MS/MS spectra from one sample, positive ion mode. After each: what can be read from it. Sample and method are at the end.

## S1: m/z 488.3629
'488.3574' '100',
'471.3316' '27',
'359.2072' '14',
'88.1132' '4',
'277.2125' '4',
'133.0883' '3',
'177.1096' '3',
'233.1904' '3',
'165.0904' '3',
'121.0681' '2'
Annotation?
Tentatively CC(C)(C)CC(C)(C)c1ccc(OCCOCCOCCOCCOCCOCCO)cc1 or a related isomer (C26H46O7, [M+NH4]+). Class: Benzene and substituted derivatives. Estimated probability 0.53. tR 848 s.
Candidates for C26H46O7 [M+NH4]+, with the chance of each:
  0.48 CC(C)(C)CC(C)(C)c1ccc(OCCOCCOCCOCCOCCOCCO)cc1
  0.52 not listed
Peaks:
  233.1904 C16H25O+
  359.2072 C18H31O7+
  471.3316 C26H47O7+ loss of NH3
  488.3574 C26H50NO7+ precursor

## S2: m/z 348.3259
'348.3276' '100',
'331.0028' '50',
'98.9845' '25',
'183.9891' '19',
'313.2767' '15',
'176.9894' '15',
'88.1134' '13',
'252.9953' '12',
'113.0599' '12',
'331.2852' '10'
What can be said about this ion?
Low-mass fragments fit 88.1134 C5H14N+. tR 865 s.

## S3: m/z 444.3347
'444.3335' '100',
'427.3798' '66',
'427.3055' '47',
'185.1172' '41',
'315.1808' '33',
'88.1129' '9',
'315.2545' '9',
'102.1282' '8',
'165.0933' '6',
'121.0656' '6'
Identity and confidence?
Low-mass fragments fit 102.1282 C6H16N+, 88.1129 C5H14N+. tR 868 s.

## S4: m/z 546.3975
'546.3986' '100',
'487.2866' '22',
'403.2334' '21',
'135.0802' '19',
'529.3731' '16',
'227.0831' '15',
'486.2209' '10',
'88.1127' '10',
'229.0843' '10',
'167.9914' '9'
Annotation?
Precursor loses NH3 to 529.3731. Low-mass fragments fit 88.1127 C5H14N+. tR 870 s.

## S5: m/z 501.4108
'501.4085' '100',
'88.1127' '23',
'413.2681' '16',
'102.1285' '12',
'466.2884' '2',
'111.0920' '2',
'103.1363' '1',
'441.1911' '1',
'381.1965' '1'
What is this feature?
Low-mass fragments fit 111.0920 C6H11N2+, 102.1285 C6H16N+, 88.1127 C5H14N+. tR 878 s.

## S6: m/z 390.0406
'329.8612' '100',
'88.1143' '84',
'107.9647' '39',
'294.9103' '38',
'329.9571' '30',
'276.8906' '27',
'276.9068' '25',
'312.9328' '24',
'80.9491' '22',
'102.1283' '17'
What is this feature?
Reads as inorganic or metal-containing ion. Estimated probability 0.80. tR 894 s.

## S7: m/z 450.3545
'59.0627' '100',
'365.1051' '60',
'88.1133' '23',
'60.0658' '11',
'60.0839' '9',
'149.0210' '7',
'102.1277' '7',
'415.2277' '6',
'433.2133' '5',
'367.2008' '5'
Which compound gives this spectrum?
Low-mass fragments fit 102.1277 C6H16N+, 88.1133 C5H14N+. tR 901 s.

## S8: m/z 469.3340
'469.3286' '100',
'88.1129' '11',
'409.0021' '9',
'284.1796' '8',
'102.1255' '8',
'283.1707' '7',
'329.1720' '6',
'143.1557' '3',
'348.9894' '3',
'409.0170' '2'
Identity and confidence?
Low-mass fragments fit 143.1557 C8H19N2+, 88.1129 C5H14N+. tR 904 s.

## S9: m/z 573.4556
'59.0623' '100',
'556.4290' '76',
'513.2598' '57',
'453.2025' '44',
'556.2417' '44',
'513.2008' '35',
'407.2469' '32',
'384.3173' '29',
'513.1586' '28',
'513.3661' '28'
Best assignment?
Precursor loses NH3 to 556.4290. tR 907 s.

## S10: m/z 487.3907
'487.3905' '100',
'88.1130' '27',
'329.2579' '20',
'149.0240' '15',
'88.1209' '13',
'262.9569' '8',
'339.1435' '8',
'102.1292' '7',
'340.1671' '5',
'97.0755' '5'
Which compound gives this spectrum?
Low-mass fragments fit 102.1292 C6H16N+, 88.1130 C5H14N+. tR 935 s.

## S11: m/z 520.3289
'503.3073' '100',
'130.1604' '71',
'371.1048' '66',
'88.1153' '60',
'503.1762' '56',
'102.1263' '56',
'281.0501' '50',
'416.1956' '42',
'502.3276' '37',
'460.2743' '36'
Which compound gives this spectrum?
Low-mass fragments fit 130.1604 C8H20N+. tR 948 s.

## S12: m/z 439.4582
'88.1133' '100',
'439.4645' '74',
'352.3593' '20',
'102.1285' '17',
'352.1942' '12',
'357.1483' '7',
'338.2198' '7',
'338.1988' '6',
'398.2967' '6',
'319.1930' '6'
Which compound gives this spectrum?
Low-mass fragments fit 102.1285 C6H16N+, 88.1133 C5H14N+. tR 951 s.

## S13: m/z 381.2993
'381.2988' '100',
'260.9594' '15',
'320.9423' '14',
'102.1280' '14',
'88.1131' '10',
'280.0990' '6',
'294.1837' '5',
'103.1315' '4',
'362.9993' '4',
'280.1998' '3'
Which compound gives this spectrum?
Low-mass fragments fit 102.1280 C6H16N+, 88.1131 C5H14N+. tR 962 s.

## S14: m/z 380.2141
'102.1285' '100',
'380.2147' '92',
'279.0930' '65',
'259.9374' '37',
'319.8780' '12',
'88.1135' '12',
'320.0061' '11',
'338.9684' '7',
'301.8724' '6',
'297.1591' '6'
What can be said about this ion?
Low-mass fragments fit 102.1285 C6H16N+, 88.1135 C5H14N+. tR 967 s.

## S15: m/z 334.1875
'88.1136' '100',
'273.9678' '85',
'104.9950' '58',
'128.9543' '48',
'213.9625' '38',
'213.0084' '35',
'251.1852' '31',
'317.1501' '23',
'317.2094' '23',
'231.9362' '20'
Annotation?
Low-mass fragments fit 88.1136 C5H14N+. tR 981 s.

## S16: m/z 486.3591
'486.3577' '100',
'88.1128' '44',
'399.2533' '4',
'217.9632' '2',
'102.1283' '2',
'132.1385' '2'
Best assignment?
Formula candidates: C30H48NO4+ (83% of fragment height). The first would be C30H47NO4 as [M+H]+. If C30H48NO4+: peaks explained: 399.2533 C25H35O4+, 132.1385 C7H18NO+, 102.1283 C6H16N+, 88.1128 C5H14N+. tR 998 s.

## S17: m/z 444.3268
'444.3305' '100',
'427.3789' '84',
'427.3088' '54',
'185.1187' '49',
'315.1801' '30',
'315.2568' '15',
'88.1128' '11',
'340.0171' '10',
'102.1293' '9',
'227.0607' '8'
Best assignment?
Low-mass fragments fit 102.1293 C6H16N+, 88.1128 C5H14N+. tR 1000 s.

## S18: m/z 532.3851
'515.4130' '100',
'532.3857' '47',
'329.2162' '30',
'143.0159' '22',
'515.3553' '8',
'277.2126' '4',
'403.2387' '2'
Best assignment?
Ion formula probably C28H54NO8+. A better scan would help confirm this. Much of the strong signal is not assigned to this ion. tR 1036 s.

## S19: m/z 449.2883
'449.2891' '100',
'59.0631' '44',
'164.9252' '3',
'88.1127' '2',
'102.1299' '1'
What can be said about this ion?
Ion formula probably C24H42NaO6+. Another ion of the same compound would help confirm this. tR 1071 s.

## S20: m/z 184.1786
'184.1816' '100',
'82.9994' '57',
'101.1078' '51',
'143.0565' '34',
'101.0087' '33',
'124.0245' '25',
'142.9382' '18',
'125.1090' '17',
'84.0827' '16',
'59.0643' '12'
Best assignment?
Not annotated. tR 1075 s.

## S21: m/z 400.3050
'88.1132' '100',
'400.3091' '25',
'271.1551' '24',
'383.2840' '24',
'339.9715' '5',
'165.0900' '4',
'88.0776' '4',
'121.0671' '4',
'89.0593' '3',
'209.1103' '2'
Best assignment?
Ion formula probably C22H42NO5+. This spectrum alone may not be enough to confirm it. Estimated probability 0.56. tR 1076 s.
Peaks:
  271.1551 C14H23O5+
  400.3091 C22H42NO5+ precursor

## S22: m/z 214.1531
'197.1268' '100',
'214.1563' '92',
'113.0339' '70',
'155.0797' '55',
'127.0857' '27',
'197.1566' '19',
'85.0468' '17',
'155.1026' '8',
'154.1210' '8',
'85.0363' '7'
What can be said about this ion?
Precursor loses NH3 to 197.1268, C3H9N to 155.0797. tR 1077 s.

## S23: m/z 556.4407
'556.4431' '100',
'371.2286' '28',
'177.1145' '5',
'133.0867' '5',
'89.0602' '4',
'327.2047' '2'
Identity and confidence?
Tentatively Octaethylene glycol monododecyl ether, CCCCCCCCCCCCOCCOCCOCCOCCOCCOCCOCCOCCO or a related isomer (C28H58O9, [M+NH4]+). Class: Organooxygen compounds. Estimated probability 0.53. tR 1130 s.
Candidates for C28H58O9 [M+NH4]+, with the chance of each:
  0.34 Octaethylene glycol monododecyl ether, CCCCCCCCCCCCOCCOCCOCCOCCOCCOCCOCCOCCO
  0.04 CCCCCCCCCCC(C)OCCOCCOCCOCCOCCOCCOCCOCCO (in silico)
  0.62 not listed
Peaks:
  89.0602 C4H9O2+
  133.0867 C6H13O3+
  177.1145 C11H15NO+•
  327.2047 C14H31O8+
  371.2286 C16H35O9+
  556.4431 C28H62NO9+ precursor

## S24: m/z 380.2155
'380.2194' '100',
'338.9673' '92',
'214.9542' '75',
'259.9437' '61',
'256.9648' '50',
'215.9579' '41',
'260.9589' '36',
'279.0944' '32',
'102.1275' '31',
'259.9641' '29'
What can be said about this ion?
Low-mass fragments fit 102.1275 C6H16N+. tR 1135 s.

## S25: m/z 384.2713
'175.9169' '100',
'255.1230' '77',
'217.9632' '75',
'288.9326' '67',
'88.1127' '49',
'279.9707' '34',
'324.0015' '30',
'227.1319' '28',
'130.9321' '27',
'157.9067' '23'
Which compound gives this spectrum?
Low-mass fragments fit 88.1127 C5H14N+. tR 1159 s.

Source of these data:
Sample metadata: run type: pooled QC
Study: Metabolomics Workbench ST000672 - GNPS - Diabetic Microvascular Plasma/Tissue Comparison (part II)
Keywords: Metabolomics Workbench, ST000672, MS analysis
